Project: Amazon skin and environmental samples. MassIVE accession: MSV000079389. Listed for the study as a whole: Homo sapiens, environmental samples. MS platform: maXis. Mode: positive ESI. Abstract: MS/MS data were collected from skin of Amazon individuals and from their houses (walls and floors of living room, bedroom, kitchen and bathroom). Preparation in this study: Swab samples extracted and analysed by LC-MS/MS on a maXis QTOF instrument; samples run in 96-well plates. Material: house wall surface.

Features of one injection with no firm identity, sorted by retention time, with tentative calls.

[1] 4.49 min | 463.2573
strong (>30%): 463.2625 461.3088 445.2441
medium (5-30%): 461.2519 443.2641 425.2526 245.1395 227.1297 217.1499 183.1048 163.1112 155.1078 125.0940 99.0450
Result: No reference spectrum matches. Formula: undetermined. Mass differences fit H2O to 445.2441. Low-mass fragments fit 99.0450 C5H7O2+.

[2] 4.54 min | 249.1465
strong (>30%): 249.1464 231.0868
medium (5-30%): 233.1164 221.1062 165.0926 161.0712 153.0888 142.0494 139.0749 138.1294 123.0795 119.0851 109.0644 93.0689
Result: Tentative composition C13H22NaO3+.

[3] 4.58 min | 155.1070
strong (>30%): 155.1075 [C9H15O2+ precursor] 137.0978 109.1016 [C8H13+ loss of CH2O2]
medium (5-30%): 127.1107 124.0719 113.0613 110.1028 109.0656 [C7H9O+ loss of C2H6O] 108.9244 99.0438 [C5H7O2+ loss of C4H8] 97.0708 96.0892 95.0879 95.0463
Result: Likely formula C9H14O2 ([M+H]+, ion C9H15O2+). This scan alone may not settle the call. Estimated probability 0.91.
Candidates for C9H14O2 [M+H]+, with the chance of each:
4-methyl-2-propan-2-yl-2,3-dihydropyran-6-one, CC1=CC(=O)OC(C(C)C)C1, p=34%
2-nonen-4-olide, CCCCCC1C=CC(=O)O1, p=14%
2-butan-2-yl-2,3-dihydropyran-6-one, CCC(C)C1CC=CC(=O)O1, p=3%
2-butyl-3-methyl-2H-furan-5-one, CCCCC1OC(=O)C=C1C, p=3%
2-(3-methylcyclohexen-1-yl)acetic acid, CC1C=C(CC(=O)O)CCC1, p=3%
something else, p=43%

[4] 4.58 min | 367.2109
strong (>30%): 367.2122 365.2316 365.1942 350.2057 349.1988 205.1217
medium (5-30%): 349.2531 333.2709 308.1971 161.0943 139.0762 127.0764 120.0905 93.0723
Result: Tentative composition C20H31O6+. This scan alone may not settle the call.

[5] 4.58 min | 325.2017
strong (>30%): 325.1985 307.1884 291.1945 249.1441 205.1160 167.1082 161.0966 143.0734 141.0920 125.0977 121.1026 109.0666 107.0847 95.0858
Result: Tentative composition C18H29O5+. This scan alone may not settle the call.

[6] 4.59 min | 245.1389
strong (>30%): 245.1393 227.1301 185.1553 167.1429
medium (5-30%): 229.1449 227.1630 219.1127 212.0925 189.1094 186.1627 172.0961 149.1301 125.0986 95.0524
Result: Tentative composition C12H21O5+. This scan alone may not settle the call. Much of the strong signal is not assigned to this ion.

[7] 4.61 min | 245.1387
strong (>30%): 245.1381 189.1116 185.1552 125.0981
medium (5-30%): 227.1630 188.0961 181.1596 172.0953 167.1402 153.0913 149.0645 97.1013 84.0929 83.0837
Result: Tentative composition C12H21O5+. This scan alone may not settle the call. Much of the strong signal is not assigned to this ion.

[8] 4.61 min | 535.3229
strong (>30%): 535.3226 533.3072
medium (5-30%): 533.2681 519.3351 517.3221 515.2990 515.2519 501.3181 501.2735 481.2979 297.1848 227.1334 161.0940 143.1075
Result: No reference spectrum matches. Formula: undetermined. Low-mass fragments fit 143.1075 C8H15O2+.

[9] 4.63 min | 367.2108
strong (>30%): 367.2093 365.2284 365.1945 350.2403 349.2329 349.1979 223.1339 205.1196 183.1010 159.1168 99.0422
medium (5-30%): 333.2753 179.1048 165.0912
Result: Tentative composition C20H31O6+.

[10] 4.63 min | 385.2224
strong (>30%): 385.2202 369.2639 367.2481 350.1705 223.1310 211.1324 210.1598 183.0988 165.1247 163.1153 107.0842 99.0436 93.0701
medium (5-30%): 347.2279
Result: Likely formula C20H32O7 ([M+H]+, ion C20H33O7+).

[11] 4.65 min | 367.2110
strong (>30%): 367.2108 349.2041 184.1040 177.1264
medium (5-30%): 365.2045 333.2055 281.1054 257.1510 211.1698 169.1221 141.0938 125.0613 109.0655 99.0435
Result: Tentative composition C20H31O6+. This scan alone may not settle the call.

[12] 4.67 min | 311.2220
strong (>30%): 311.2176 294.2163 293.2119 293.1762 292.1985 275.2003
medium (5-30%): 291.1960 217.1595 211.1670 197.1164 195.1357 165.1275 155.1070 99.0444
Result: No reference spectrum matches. Formula: undetermined. Mass differences fit H2O to 293.2119, 2 H2O to 275.2003. Low-mass fragments fit 155.1070 C9H15O2+, 99.0444 C5H7O2+.

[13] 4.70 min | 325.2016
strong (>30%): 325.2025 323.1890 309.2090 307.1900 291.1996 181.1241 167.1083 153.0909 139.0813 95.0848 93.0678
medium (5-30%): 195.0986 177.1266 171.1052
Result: Composition C18H29O5+; not identified further. This scan alone may not settle the call. Much of the strong signal is not assigned to this ion.

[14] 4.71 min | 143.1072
strong (>30%): 143.1071 [C8H15O2+ precursor]
medium (5-30%): 126.1018 125.0959 [C8H13O+ loss of H2O] 125.0592 108.0857 107.0853 [C8H11+ loss of 2 H2O] 101.0587 [C5H9O2+ loss of C3H6] 97.1007 [C7H13+ loss of CH2O2] 95.0843 85.0640 [C5H9O+ loss of C3H6O] 84.9592 83.0859 [C6H11+ loss of C2H4O2]
weak (<5%): 126.8351 97.9671
Result: Likely formula C8H14O2 ([M+H]+, ion C8H15O2+). Estimated probability 0.86.
Candidates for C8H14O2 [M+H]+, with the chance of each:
CCCC1CCCC(=O)O1, p=24%
3-methyl-4-propan-2-yloxolan-2-one, CC(C)C1COC(=O)C1C, p=7%
Cyclohexylacetic acid, O=C(O)CC1CCCCC1, p=5%
gamma-Octanolactone, CCCCC1CCC(=O)O1, p=5%
something else, p=59%

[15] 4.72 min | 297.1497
strong (>30%): 107.0495 [C7H7O+]
medium (5-30%): 281.2122 279.1911 261.1876 151.0757 [C9H11O2+] 133.0654 [C9H9O+] 119.0852 [C9H11+] 108.0919 108.0529
weak (<5%): 295.2211 278.1817 209.1174 [C12H17O3+ loss of C7H4] 155.1051 125.0938
Result: Likely formula C19H20O3 ([M+H]+, ion C19H21O3+). Estimated probability 0.79.
Candidates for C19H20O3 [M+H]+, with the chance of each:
Platyphyllenone, O=C(C=CCCc1ccc(O)cc1)CCc1ccc(O)cc1, p=19%
something else, p=81%

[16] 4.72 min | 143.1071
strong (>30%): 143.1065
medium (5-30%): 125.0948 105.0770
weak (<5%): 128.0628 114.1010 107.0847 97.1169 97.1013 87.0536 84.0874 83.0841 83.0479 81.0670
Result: Composition C8H15O2+; not identified further. This scan alone may not settle the call.

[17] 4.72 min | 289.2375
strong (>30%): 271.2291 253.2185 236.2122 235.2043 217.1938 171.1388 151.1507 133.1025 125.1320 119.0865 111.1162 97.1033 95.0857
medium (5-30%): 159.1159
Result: Likely formula C16H32O4 ([M+H]+, ion C16H33O4+).

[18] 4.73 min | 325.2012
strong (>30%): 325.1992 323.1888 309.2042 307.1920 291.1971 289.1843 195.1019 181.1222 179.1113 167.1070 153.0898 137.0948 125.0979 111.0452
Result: Composition C18H29O5+; not identified further.

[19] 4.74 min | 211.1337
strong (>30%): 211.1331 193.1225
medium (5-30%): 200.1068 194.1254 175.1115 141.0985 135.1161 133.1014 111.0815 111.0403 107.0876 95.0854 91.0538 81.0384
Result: Composition C12H19O3+; not identified further.

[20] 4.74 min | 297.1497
strong (>30%): 107.0497 [C7H7O+]
medium (5-30%): 295.1845 281.2133 281.1693 280.1996 279.1976 279.1637 277.1790 261.1848 259.1674 151.0747 [C9H11O2+] 133.0652 [C9H9O+] 109.0653 [C7H9O+] 108.0557
Result: Likely formula C19H20O3 ([M+H]+, ion C19H21O3+). Estimated probability 0.81.
Candidates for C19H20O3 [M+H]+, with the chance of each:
Platyphyllenone, O=C(C=CCCc1ccc(O)cc1)CCc1ccc(O)cc1, p=21%
something else, p=79%

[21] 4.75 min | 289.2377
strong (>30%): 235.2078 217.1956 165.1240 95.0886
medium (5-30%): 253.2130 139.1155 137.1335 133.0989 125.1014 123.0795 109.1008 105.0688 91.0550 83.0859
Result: Composition C16H33O4+; not identified further. Much of the strong signal is not assigned to this ion.

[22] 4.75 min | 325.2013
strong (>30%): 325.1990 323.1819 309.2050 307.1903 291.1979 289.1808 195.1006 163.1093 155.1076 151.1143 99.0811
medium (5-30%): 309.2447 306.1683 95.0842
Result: Composition C18H29O5+; not identified further.

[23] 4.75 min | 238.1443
strong (>30%): 238.1438 [C13H20NO3+ precursor] 178.1234 [C11H16NO+ loss of C2H4O2]
medium (5-30%): 228.1407 227.1090 220.1348 195.1011 [C11H15O3+ loss of C2H5N] 185.1008 179.1239 176.1561 165.0722 155.1093 133.0874
weak (<5%): 172.0953 162.0897
Result: Likely formula C13H19NO3 ([M+H]+, ion C13H20NO3+). This scan alone may not settle the call. Estimated probability 0.72.

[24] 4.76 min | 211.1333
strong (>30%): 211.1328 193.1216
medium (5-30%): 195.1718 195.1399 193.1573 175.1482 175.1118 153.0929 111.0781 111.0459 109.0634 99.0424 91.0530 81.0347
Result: Composition C12H19O3+; not identified further. This scan alone may not settle the call.

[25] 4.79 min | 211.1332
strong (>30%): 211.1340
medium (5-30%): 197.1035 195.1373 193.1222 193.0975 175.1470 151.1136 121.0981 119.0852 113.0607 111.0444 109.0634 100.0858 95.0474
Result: Composition C12H19O3+; not identified further.

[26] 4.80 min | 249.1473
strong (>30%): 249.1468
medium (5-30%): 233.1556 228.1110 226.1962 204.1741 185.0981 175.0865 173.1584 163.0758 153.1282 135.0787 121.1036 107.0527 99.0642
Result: Tentative composition C13H22NaO3+. This scan alone may not settle the call. Much of the strong signal is not assigned to this ion.

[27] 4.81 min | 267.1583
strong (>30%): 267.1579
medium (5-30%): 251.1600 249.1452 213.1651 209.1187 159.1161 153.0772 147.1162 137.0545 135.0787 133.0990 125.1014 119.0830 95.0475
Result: Tentative composition C13H24NaO4+. This scan alone may not settle the call.

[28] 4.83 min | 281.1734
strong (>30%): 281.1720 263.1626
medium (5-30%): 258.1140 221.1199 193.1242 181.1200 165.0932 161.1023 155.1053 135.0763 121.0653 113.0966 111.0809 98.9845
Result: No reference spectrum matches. Formula: undetermined. Mass differences fit H2O to 263.1626. Low-mass fragments fit 121.0653 C8H9O+, 113.0966 C7H13O+, 111.0809 C7H11O+.

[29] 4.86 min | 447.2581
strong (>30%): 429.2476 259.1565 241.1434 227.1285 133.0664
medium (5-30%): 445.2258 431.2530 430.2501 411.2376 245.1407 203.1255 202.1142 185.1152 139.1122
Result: Tentative composition C22H39O9+. This scan alone may not settle the call.
